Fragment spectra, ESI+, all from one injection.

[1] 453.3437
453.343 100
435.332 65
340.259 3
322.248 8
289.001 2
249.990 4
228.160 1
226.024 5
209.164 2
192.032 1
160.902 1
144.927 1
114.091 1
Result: Ion C24H45N4O4+, likely [M+H]+ of C24H44N4O4; structure open. Retention time: 227 s.
Peak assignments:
- 453.343: precursor
- 435.332: C24H43N4O3+ (H2O lost)
- 340.259: C18H34N3O3+ (C6H11NO lost)
- 322.248: C18H32N3O2+ (C6H13NO2 lost)
Possible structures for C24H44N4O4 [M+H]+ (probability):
- O=C1CCCCCNC(=O)CCCCCNC(=O)CCCCCNC(=O)CCCCCN1 (0.30)
- CC1CCCC(=O)NCCCCCC(=O)NCCCCCC(=O)NCCCCCC(=O)N1 (in silico) (0.07)
- other (0.63)

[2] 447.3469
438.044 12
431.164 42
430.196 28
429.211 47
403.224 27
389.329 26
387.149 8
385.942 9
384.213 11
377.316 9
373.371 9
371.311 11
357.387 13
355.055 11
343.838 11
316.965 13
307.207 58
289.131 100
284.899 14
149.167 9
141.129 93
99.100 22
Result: Best ion formula, uncertain: C28H47O4+. Some main peaks are unassigned, so the spectrum may be mixed. Retention time: 295 s.

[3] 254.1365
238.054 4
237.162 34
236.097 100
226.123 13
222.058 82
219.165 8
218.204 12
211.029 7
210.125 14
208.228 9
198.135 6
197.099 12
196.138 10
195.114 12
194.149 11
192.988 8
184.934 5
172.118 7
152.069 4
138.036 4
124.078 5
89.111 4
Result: Best ion formula, uncertain: C11H21NNaO4+. This ion alone may not settle the call. Some main peaks are unassigned, so the spectrum may be mixed. Retention time: 286 s.

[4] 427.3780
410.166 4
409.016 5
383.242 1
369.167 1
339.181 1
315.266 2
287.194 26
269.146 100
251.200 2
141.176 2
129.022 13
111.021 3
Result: Ion formula C26H51O4+; adduct and structure open. This scan alone may not settle the call. Some main peaks are unassigned, so the spectrum may be mixed. Retention time: 302 s.

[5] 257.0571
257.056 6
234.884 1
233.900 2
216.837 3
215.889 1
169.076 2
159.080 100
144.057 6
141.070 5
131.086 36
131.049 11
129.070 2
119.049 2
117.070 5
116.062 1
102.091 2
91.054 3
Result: Best ion formula, uncertain: C11H14O5P+. Retention time: 307 s.
Peak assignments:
- 257.056: precursor
- 159.080: C11H11O+ (H3PO4 lost)
- 141.070: C11H9+ (H5O5P lost)
- 131.086: C10H11+ (CH3O5P lost)
- 131.049: C9H7O+ (C2H7O4P lost)
- 117.070: C9H9+ (C2H5O5P lost)

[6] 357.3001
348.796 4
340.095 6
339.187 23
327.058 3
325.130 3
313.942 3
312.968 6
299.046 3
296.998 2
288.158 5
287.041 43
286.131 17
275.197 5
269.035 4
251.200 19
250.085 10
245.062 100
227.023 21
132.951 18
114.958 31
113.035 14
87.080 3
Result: Ion formula C21H41O4+; adduct and structure open. This scan alone may not settle the call. Some main peaks are unassigned, so the spectrum may be mixed. Retention time: 293 s.

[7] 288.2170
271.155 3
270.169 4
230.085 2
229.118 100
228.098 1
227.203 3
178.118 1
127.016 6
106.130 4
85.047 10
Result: Best ion formula, uncertain: C15H30NO4+. Some main peaks are unassigned, so the spectrum may be mixed. Retention time: 249 s.

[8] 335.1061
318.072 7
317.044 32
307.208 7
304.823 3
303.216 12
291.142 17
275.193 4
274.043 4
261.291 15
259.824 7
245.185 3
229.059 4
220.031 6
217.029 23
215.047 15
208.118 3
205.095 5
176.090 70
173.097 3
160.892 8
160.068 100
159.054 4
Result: Ion formula C16H19N2O4S+; adduct and structure open. This scan alone may not settle the call. Retention time: 222 s.

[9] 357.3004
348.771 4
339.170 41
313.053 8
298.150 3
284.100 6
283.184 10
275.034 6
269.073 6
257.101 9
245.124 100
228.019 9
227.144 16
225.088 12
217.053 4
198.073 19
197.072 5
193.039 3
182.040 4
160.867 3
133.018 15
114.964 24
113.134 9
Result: Best ion formula, uncertain: C21H41O4+. This scan alone may not settle the call. Some main peaks are unassigned, so the spectrum may be mixed. Retention time: 236 s.

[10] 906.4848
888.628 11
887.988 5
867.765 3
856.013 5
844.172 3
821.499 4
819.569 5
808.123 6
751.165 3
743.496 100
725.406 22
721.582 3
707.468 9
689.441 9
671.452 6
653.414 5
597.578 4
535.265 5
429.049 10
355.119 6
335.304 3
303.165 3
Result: Ion formula C47H72NO16+; adduct and structure open. This scan alone may not settle the call. Retention time: 259 s.
Peak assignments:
- 743.496: C43H69NO9+•
- 725.406: C45H57O8+ (C2H15NO8 lost)
- 689.441: C43H61O7+
- 671.452: C40H63O8+
- 429.049: C13H17O16+
- 355.119: C20H19O6+
Possible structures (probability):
- Amphotericin B, CC1C=CC=CC=CC=CC=CC=CC=CC(OC2OC(C)C(O)C(N)C2O)CC2OC(O)(CC(O)CC(O)C(O)CCC(O)CC(O)CC(=O)OC(C)C(C)C1O)CC(O)C2C(=O)O as [M+H-H2O]+ (0.30)
- CC1C=CC=CC=CC=CC=CC=CC=CC(OC2OC(C)C(O)C(N)C2O)CC2OC(O)(CCCC(O)C(O)CCC(O)CC(O)=CC(=O)OC(C)C(C)C1O)CC(O)C2C(=O)O as [M+H]+ (0.06)
- CC1C=CC=CC=CC=CC=CC=CC=CC(OC2OC(C)C(O)C(N)C2O)CC2OC(O)(CC(O)C(O)CCC(O)CC(O)CC(O)CC(=O)OC(C)C(C)C1O)CC(O)C2C(=O)O as [M+H-H2O]+ (0.05)
- CC1C=CC=CC=CC=CC=CC=CC=CC(OC2OC(C)C(O)C(N)C2O)CC2OC(=CC(O)C2C(=O)O)CC(O)CC(O)C(O)CCC(O)CC(O)CC(=O)OC(C)C(C)C1O as [M+H]+ (0.04)
- other (0.55)

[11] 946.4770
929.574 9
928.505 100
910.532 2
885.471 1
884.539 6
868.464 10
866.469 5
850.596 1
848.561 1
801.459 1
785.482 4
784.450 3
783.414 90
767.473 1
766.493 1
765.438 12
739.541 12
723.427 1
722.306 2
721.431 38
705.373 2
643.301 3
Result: Best ion formula, uncertain: C47H73NNaO17+. Retention time: 281 s.
Peak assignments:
- 866.469: C46H69NNaO13+ (CH4O4 lost)
- 765.438: C39H66NaO13+ (C8H7NO4 lost)
Possible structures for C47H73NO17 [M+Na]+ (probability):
- Amphotericin B, CC1C=CC=CC=CC=CC=CC=CC=CC(OC2OC(C)C(O)C(N)C2O)CC2OC(O)(CC(O)CC(O)C(O)CCC(O)CC(O)CC(=O)OC(C)C(C)C1O)CC(O)C2C(=O)O (0.28)
- other (0.72)

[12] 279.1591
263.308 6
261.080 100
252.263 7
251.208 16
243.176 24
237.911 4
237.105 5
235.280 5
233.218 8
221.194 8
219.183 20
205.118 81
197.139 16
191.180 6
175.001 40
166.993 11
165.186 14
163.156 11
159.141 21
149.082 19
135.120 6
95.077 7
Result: Best ion formula, uncertain: C16H23O4+. Some main peaks are unassigned, so the spectrum may be mixed. Retention time: 252 s.

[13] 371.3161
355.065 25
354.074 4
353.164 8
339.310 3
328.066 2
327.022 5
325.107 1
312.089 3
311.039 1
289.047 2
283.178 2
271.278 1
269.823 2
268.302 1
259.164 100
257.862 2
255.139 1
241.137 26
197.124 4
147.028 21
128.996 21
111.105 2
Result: Ion formula C22H43O4+; adduct and structure open. This scan alone may not settle the call. Some main peaks are unassigned, so the spectrum may be mixed. Retention time: 239 s.

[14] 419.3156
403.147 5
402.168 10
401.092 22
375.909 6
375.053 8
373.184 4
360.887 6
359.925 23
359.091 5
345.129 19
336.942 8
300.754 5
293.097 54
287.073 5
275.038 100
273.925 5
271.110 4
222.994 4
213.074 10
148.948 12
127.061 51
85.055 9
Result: Best ion formula, uncertain: C26H43O4+. This scan alone may not settle the call. Some main peaks are unassigned, so the spectrum may be mixed. Retention time: 244 s.

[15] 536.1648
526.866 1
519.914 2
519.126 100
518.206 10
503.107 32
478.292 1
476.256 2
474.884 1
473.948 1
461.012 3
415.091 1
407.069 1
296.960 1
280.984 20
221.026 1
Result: Reads as siloxane background ion. This scan alone may not settle the call. Retention time: 284 s.

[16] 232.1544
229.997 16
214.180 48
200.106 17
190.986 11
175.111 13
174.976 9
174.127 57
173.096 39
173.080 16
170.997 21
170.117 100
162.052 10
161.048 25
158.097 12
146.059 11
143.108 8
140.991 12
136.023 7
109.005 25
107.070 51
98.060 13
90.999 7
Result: Ion formula C11H22NO4+; adduct and structure open. This scan alone may not settle the call. Retention time: 273 s.

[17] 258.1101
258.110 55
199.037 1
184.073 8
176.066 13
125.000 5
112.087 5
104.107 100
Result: Ion formula C8H21NO6P+; adduct and structure open. This scan alone may not settle the call. Retention time: 220 s.
Peak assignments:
- 258.110: precursor
- 184.073: C5H15NO4P+ (C3H6O2 lost)
- 125.000: C2H6O4P+ (C6H15NO2 lost)
- 104.107: C5H14NO+ (C3H7O5P lost)

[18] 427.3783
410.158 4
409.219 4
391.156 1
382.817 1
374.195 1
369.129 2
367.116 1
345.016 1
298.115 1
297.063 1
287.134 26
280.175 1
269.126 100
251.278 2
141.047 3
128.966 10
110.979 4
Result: Ion formula C26H51O4+; adduct and structure open. This scan alone may not settle the call. Some main peaks are unassigned, so the spectrum may be mixed. Retention time: 248 s.

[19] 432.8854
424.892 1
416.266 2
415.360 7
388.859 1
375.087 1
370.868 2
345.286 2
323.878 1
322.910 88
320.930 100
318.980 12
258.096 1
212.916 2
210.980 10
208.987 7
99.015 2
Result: Reads as inorganic or metal-containing ion. This scan alone may not settle the call. Retention time: 261 s.

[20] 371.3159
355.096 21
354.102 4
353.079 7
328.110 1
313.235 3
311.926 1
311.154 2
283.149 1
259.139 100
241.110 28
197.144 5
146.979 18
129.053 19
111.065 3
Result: Ion formula C22H43O4+; adduct and structure open. This scan alone may not settle the call. Some main peaks are unassigned, so the spectrum may be mixed. Retention time: 296 s.

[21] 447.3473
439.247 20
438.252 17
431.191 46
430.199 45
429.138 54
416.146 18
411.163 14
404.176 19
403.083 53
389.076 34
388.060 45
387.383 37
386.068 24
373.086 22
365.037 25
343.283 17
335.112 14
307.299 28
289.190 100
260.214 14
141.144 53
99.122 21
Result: Best ion formula, uncertain: C28H47O4+. Some main peaks are unassigned, so the spectrum may be mixed. Retention time: 237 s.

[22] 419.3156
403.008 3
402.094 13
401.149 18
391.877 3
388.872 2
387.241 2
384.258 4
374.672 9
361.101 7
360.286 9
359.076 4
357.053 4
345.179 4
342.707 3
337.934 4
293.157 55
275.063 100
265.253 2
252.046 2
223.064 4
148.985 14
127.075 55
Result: Best ion formula, uncertain: C26H43O4+. Some main peaks are unassigned, so the spectrum may be mixed. Retention time: 304 s.

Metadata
Organism: Homo sapiens
Instrument: LTQ Orbitrap Velos
Study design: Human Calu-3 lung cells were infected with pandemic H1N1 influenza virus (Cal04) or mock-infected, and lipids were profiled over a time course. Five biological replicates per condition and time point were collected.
Material: cultured lung cells, lipid extract
Method: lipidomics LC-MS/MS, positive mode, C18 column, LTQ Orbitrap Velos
Treatment: mock infection
Time: 36 h
Strain: Calu-3
Extract: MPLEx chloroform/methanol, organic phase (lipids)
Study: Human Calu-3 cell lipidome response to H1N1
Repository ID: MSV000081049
